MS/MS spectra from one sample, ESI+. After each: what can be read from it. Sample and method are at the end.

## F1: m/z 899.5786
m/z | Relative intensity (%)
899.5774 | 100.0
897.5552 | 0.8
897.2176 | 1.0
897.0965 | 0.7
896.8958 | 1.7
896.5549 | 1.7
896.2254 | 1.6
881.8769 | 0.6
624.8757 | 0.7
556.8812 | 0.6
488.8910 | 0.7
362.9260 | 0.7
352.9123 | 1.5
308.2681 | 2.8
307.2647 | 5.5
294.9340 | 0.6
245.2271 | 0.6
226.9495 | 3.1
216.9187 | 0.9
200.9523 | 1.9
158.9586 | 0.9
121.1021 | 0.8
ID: Unassigned. RT = 513 s

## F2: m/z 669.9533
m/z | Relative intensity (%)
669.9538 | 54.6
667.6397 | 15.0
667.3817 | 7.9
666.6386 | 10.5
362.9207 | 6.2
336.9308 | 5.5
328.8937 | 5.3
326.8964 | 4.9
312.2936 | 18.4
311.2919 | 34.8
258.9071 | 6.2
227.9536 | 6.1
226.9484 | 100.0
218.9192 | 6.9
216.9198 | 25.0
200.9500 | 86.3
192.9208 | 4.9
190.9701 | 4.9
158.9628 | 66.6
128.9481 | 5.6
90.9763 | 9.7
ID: Reads as inorganic or metal-containing ion. Confidence 0.65. RT = 654 s

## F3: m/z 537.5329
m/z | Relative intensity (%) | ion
311.2921 | 2.6 | 
300.3079 | 4.8 | 
299.3045 | 19.7 | C18H39N2O+
284.2905 | 2.2 | 
283.2811 | 19.4 | 
282.2777 | 100.0 | C18H36NO+
281.2939 | 14.7 | C18H37N2+
256.2630 | 3.5 | 
200.9502 | 8.4 | 
ID: Tentatively N-[2-(hexadecanoylamino)ethyl]hexadecanamide, CCCCCCCCCCCCCCCC(=O)NCCNC(=O)CCCCCCCCCCCCCCC or a related isomer (C34H68N2O2, [M+H]+). Class: Fatty Acyls. Confidence 0.68. RT = 688 s.
Possible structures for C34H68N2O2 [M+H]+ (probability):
  N-[2-(hexadecanoylamino)ethyl]hexadecanamide, CCCCCCCCCCCCCCCC(=O)NCCNC(=O)CCCCCCCCCCCCCCC, p=0.68
  none of these, p=0.32

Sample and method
Source given for the study: Marine Sediment
Acquired on: impact
Sample: method: C18 RP-UHPLC, positive mode, Bruker maXis Impact; extract: 50% methanol; material: marine reef sediment
Data set: SEED Sediment Samples Dec 2018
